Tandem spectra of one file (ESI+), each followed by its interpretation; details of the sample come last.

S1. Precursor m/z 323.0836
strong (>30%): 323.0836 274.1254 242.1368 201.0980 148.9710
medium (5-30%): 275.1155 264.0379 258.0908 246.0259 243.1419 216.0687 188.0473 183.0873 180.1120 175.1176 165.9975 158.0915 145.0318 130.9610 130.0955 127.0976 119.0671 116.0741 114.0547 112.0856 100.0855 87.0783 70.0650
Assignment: Small ions: 114.0547 C5H8NO2+, 100.0855 C4H10N3+, 70.0650 C4H8N+. tR 25 s.

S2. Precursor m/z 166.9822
strong (>30%): 148.9715 [C4H5O2S2+ (H2O lost)]
medium (5-30%): 150.9673 149.9752 120.9771 [C3H5OS2+ (CH2O2 lost)] 102.9659 [C3H3S2+ (CH2O2 + H2O lost)] 91.0540 86.9896 [C3H3OS+ (CH4O2S lost)] 80.9466 [HOS2+ (C4H6O2 lost)]
Assignment: Tentative composition C4H7O3S2+. (p = 0.64). tR 26 s.
Chance of each structure for C4H6O3S2 [M+H]+: Asparagusic acid syn-S-oxide, O=C(O)C1CS[S+]([O-])C1: 41%; other: 59%

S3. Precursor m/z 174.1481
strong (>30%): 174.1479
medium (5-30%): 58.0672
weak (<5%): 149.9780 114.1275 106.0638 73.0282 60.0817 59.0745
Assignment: Tentative composition C9H20NO2+. A better scan would help confirm this. tR 27 s.

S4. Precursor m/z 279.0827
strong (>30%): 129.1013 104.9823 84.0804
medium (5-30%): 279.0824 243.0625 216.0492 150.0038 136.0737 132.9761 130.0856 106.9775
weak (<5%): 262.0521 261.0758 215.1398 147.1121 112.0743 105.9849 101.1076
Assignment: Candidate ion formulas, none certain: C10H19N2O3S2+ (76% of fragment height); C9H15N2O8+ (68% of fragment height). tR 35 s.

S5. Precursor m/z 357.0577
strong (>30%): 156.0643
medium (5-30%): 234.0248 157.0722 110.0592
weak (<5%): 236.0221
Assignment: Candidate ion formulas, none certain: C14H17N2O5S2+ (100% of fragment height). tR 36 s.

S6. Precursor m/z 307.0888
strong (>30%): 307.0889 [C10H19N4O3S2+ precursor] 248.0402 [C9H14NO3S2+ (CH5N3 lost)] 229.1287 [C9H17N4O3+ (CH2S2 lost)] 212.1021 [C9H14N3O3+ (CH5NS2 lost)] 170.0804 [C8H12NO3+] 150.0033 [C4H8NOS2+] 126.0905 [C7H12NO+] 104.9822 [C3H5S2+]
medium (5-30%): 290.0628 [C10H16N3O3S2+ (NH3 lost)] 249.0431 247.0563 [C9H15N2O2S2+ (CH4N2O lost)] 230.1315 229.0453 [C9H13N2OS2+ (CH6N2O2 lost)] 204.0501 [C8H14NOS2+] 202.0348 [C8H12NOS2+] 185.1386 [C8H17N4O+] 175.1184 [C6H15N4O2+] 171.0840 169.0962 [C8H13N2O2+] 166.0970 [C8H12N3O+] 158.0914 [C6H12N3O2+] 132.9765 [C4H5OS2+] 130.0966 [C5H12N3O+] 124.0752 [C7H10NO+] 116.0696 [C5H10NO2+] 115.0858 [C5H11N2O+] 112.0861 [C5H10N3+] 70.0651 [C4H8N+]
Assignment: Tentatively NC(N)=NCCCC(NC(=O)C1CSSC1)C(=O)O (C10H18N4O3S2, [M+H]+). Class: Carboxylic acids and derivatives. (p = 0.51). tR 47 s.
Chance of each structure for C10H18N4O3S2 [M+H]+: NC(N)=NCCCC(NC(=O)C1CSSC1)C(=O)O: 51%; other: 49%

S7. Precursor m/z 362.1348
strong (>30%): 302.1131 [C15H16N3O4+ (C2H4O2 lost)] 270.0870 [C14H12N3O3+ (C3H8O3 lost)]
medium (5-30%): 288.0984 271.0897 258.1180 242.0882 164.0684 95.0604 [C5H7N2+]
weak (<5%): 226.0969 [C13H12N3O+]
Assignment: C17H20N3O6+; most likely C17H19N3O6 as [M+H]+. No structure assigned. (p = 0.87). tR 63 s.
Chance of each structure for C17H19N3O6 [M+H]+: CON=C(C)c1cccc(Oc2nc(OC)cc(OC)n2)c1C(=O)OC: 18%; COC(=O)CC1(C(=O)OC)NC(c2cccnc2)C2C(=O)N(C)C(=O)C21: 3%; other: 79%

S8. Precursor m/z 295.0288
strong (>30%): 127.0364 104.9816
medium (5-30%): 150.9852 132.9767 [C4H5OS2+] 106.9780 [C2H3O3S+] 85.0280 [C4H5O2+]
weak (<5%): 199.0557 136.0580 109.0279 [C6H5O2+] 81.0330 [C5H5O+] 69.0317
Assignment: Tentative composition C10H15O6S2+. A better scan would help confirm this. (p = 0.83). tR 69 s.

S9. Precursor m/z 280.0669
strong (>30%): 149.9790
medium (5-30%): 220.0110 191.0186 [C7H11O2S2+ (C3H7NO2 lost)] 148.9711 [C4H5O2S2+] 104.9817 [C3H5S2+]
weak (<5%): 142.0308 [C6H8NOS+]
Assignment: Tentative composition C10H18NO4S2+. (p = 0.71). tR 99 s.

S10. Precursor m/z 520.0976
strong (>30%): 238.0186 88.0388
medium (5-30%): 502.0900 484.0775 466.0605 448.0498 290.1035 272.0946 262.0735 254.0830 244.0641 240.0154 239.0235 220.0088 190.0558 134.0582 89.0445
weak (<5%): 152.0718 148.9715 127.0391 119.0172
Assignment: Small ions: 88.0388 C3H6NO2+. Candidate ion formulas, none certain: C15H27N3O13PS+ (93% of fragment height). tR 118 s.

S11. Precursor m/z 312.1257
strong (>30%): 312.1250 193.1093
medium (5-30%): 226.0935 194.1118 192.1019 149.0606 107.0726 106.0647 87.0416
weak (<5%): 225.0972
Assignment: Small ions: 106.0647 C7H8N+. Candidate ion formulas, none certain: C15H22NO4S+ (79% of fragment height). tR 126 s.

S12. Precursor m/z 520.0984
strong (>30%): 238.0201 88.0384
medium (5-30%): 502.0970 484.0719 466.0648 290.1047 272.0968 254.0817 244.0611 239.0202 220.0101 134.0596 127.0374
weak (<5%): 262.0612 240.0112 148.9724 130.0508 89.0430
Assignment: Losses from the precursor: 3 H2O to 466.0648. Small ions: 88.0384 C3H6NO2+. tR 149 s.

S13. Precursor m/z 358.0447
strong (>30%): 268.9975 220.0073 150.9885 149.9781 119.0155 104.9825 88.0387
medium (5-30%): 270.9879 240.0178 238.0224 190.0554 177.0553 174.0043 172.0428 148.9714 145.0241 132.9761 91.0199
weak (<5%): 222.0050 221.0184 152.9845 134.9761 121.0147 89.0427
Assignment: Small ions: 88.0387 C3H6NO2+. tR 185 s.

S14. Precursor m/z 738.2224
strong (>30%): 430.1122 [C21H20NO9+]
medium (5-30%): 738.2186 [C33H40NO18+ precursor] 592.1620 [C27H30NO14+] 431.1142 386.1218 [C20H20NO7+] 369.0953 [C20H17O7+] 368.1117 [C20H18NO6+]
weak (<5%): 593.1689 [C24H33O17+] 387.1226 384.1039 341.0616 [C18H13O7+]
Assignment: C33H40NO18+; most likely C33H39NO18 as [M+H]+. No structure assigned. (p = 0.75). tR 217 s.

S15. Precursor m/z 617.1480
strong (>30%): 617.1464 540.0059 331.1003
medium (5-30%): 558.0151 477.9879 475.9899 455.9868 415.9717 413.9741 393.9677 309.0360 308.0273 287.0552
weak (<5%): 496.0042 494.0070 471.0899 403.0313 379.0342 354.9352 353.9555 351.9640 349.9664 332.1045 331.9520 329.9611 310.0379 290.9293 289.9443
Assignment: The ion is C27H30NaO15+. tR 237 s.

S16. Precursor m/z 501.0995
strong (>30%): 501.1009 [C22H22NaO12+ precursor] 339.0460 [C16H12NaO7+] 338.0383 [C16H11NaO7+•]
medium (5-30%): 409.0447 391.0331 340.0486 317.0644 [C16H13O7+] 185.0424 137.0577 [C6H10NaO2+] 127.0372 [C6H7O3+]
weak (<5%): 410.0378 318.0630 258.1283 161.0587 [C10H9O2+]
Assignment: Likely Isorhamnetin-3-O-glucoside, COc1cc(-c2oc3cc(O)cc(O)c3c(=O)c2OC2OC(CO)C(O)C(O)C2O)ccc1O or a close isomer (C22H22O12, [M+Na]+). (p = 0.89). tR 243 s.
Chance of each structure for C22H22O12 [M+Na]+: Rhamnetin 3-galactoside, COc1cc(O)c2c(=O)c(OC3OC(CO)C(O)C(O)C3O)c(-c3ccc(O)c(O)c3)oc2c1: 22%; Isorhamnetin-3-O-glucoside, COc1cc(-c2oc3cc(O)cc(O)c3c(=O)c2OC2OC(CO)C(O)C(O)C2O)ccc1O: 20%; other: 58%

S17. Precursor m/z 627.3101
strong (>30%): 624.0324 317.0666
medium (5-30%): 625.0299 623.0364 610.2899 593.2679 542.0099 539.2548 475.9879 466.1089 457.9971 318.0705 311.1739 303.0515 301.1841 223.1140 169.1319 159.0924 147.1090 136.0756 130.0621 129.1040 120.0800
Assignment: Small ions: 136.0756 C8H10NO+, 120.0800 C8H10N+. Commonly read as 136.0756 (tyrosine immonium), though other structures fit. tR 251 s.

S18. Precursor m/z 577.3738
strong (>30%): 273.2211 [C19H29O+] 271.2067 255.2103 [C19H27+] 253.1948 [C19H25+]
medium (5-30%): 577.3677 [C33H53O8+ precursor] 417.3338 [C27H45O3+] 416.3244 415.3206 [C27H43O3+] 283.2426 [C21H31+] 276.9997 274.2220 272.2069 256.2151 254.1988 173.1308 [C13H17+] 167.1055 [C10H15O2+] 161.1324 [C12H17+] 159.1188 157.1007 [C12H13+] 147.1155 [C11H15+] 145.0475 135.1161 [C10H15+] 133.1014 [C10H13+] 127.0381 [C6H7O3+] 121.1004 [C9H13+] 115.0744 [C6H11O2+]
weak (<5%): 271.0578 [C15H11O5+] 175.1096 [C12H15O+]
Assignment: The ion is C33H53O8+. (p = 0.95). tR 276 s.

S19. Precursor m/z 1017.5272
strong (>30%): 1017.5270 [C50H81O21+ precursor] 855.4744 415.3203 [C27H43O3+] 271.2047 [C19H27O+] 253.1941 [C19H25+] 147.0645 [C6H11O4+] 129.0536 [C6H9O3+]
medium (5-30%): 857.4804 856.4783 711.3600 416.3254 398.3131 397.3101 [C27H41O2+] 379.2988 [C27H39O+] 309.1172 [C12H21O9+] 283.2411 [C21H31+] 279.1071 [C11H19O8+] 273.0956 [C12H17O7+] 272.2086 255.2082 [C19H27+] 254.1979 225.0759 [C11H13O5+] 167.1060 [C10H15O2+] 163.0589 [C6H11O5+] 157.0998 [C12H13+] 145.0487 [C6H9O4+] 115.0748 [C6H11O2+] 85.0281 [C4H5O2+]
Assignment: [M+H-H2O]+ of C50H82O22; a weak lead is Parisaponin I, CC(CCC1(O)OC2CC3C4CC=C5CC(OC6OC(CO)C(OC7OC(CO)C(O)C7O)C(O)C6OC6OC(C)C(O)C(O)C6O)CCC5(C)C4CCC3(C)C2C1C)COC1OC(CO)C(O)C(O)C1O or something close to it. (p = 0.52). tR 277 s.

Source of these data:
Source given for the study: food metagenome
MS platform: maXis
Sample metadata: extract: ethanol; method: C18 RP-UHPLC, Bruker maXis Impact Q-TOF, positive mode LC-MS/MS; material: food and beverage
Title: Global Foodomics dataset 3500
Repository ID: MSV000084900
